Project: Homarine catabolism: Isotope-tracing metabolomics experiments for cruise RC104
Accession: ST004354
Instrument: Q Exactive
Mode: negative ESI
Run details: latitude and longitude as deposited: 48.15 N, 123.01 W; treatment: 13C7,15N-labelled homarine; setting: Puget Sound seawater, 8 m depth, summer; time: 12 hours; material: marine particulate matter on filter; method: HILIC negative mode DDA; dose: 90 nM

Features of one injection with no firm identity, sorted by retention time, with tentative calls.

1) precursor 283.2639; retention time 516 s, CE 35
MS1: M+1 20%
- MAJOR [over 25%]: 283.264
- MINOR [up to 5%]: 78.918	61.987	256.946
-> Composition C18H35O2-; not identified further.

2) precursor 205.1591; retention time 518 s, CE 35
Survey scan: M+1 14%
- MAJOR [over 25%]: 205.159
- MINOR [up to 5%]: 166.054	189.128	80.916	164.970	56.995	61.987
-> Tentative composition C14H21O-. A better scan would help confirm this.

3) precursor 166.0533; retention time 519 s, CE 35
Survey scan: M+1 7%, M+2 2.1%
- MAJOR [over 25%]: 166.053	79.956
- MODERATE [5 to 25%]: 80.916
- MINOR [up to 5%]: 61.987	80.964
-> Likely inorganic or metal-containing ion. (p = 0.80)

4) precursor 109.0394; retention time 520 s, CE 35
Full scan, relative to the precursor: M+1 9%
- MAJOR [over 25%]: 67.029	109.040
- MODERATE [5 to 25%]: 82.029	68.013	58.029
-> Losses from the precursor: HCN to 82.029, C2H2O to 67.029.

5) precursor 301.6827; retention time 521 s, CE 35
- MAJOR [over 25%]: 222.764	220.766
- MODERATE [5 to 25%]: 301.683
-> Likely inorganic or metal-containing ion. (p = 0.80)

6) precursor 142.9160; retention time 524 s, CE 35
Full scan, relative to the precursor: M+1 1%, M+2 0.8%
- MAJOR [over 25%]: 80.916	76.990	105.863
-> Likely inorganic or metal-containing ion. A better scan would help confirm this. (p = 0.78)

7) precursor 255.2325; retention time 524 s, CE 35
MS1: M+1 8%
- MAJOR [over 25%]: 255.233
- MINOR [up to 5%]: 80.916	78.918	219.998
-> Tentative composition C16H31O2-.

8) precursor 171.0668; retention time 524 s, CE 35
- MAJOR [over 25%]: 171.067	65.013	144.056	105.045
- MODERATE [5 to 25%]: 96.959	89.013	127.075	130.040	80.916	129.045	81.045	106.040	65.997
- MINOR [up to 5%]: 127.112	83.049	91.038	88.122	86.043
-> Tentative composition C9H7N4-. The call may need more than this one scan.
